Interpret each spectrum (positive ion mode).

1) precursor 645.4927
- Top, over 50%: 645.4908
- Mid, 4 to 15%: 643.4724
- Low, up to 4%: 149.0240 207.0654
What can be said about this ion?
Best ion formula, uncertain: C34H70NaO9+. Another ion of the same compound would help confirm this. RT = 11.2 min

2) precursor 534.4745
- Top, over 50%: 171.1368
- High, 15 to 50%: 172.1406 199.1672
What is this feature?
Best ion formula, uncertain: C30H64NO6+. A better scan would help confirm this. (p = 0.78). RT = 12.1 min.
Peaks: 171.1368 = C10H19O2+; 199.1672 = C12H23O2+

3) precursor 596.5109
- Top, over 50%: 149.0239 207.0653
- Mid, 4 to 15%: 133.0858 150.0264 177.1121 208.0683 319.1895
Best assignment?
Composition C32H70NO8+; not identified further. A better scan would help confirm this. RT = 11.2 min

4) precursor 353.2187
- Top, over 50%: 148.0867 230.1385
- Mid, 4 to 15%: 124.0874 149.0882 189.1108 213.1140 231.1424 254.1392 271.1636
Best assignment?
Formula candidates: C17H29N4O4+ 0.27. RT = 14.3 min

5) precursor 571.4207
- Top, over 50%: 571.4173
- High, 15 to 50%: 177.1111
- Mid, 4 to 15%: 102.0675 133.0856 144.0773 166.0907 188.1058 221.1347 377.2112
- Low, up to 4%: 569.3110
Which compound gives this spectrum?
Likely formula C30H60O8 ([M+Na]+, ion C30H60NaO8+). Another ion of the same compound would help confirm this. (p = 0.76). RT = 10.7 min.
Peaks: 221.1347 = C17H17+; 377.2112 = C16H34NaO8+ (C14H26 lost); 571.4173 = C30H60NaO8+ (precursor)

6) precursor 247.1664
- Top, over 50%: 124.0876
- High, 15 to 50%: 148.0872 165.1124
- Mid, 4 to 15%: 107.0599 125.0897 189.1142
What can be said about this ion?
Best ion formula, uncertain: C12H19N6+. (p = 0.74). RT = 14.2 min.
Peaks: 107.0599 = C6H7N2+ (C6H12N4 lost); 124.0876 = C6H10N3+ (C6H9N3 lost); 148.0872 = C8H10N3+ (C4H9N3 lost); 165.1124 = C8H13N4+ (C4H6N2 lost); 189.1142 = C10H13N4+ (C2H6N2 lost)

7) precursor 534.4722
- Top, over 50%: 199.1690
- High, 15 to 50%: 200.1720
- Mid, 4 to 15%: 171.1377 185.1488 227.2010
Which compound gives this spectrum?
Best ion formula, uncertain: C30H64NO6+. (p = 0.80). RT = 12.1 min.
Peaks: 171.1377 = C10H19O2+; 199.1690 = C12H23O2+; 227.2010 = C14H27O2+

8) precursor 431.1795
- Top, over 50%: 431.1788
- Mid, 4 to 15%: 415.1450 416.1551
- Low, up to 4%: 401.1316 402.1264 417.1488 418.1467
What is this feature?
Tentatively CC(C)(C)c1ccc2oc(-c3ccc(-c4nc5cc(C(C)(C)C)ccc5o4)s3)nc2c1 (C26H26N2O2S, [M+H]+). Likely class: Benzoxazoles. (p = 0.58). RT = 11.1 min.
Peaks: 401.1316 = C24H21N2O2S+ (C2H6 lost); 415.1450 = C25H23N2O2S+ (CH4 lost); 431.1788 = C26H27N2O2S+ (precursor)
Structure candidates for C26H26N2O2S [M+H]+, most likely first: CC(C)(C)c1ccc2oc(-c3ccc(-c4nc5cc(C(C)(C)C)ccc5o4)s3)nc2c1: 58%; CC1(C)CCN2CCC(C)(C)c3c2c1cc1cc(-c2nc4ccccc4s2)c(=O)oc31: 5%; none of these: 37%

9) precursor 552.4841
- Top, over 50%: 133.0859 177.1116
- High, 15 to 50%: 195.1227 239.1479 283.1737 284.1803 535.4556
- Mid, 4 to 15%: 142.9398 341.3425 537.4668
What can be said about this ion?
Tentatively CCCCCCCCCCCCCCCCCCOCCOCCOCCOCCOCCOCCO or a related isomer (C30H62O7, [M+NH4]+). (p = 0.51). RT = 11.2 min.
Peaks: 195.1227 = C8H19O5+; 239.1479 = C10H23O6+; 283.1737 = C12H27O7+; 535.4556 = C30H63O7+ (NH3 lost)
Structure candidates for C30H62O7 [M+NH4]+, most likely first: CCCCCCCCCCCCCCCCCCOCCOCCOCCOCCOCCOCCO: 41%; none of these: 59%

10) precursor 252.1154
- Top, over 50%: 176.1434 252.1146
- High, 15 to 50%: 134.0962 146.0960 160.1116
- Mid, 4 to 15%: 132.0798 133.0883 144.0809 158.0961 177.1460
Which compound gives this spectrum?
Formula candidates: C14H19ClNO+ 0.43. RT = 14.2 min

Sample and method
Organism listed for the study: Homo sapiens
MS platform: maXis
Material: child mattress dust
Health: asthma
Dataset: Mattress Dust
Repository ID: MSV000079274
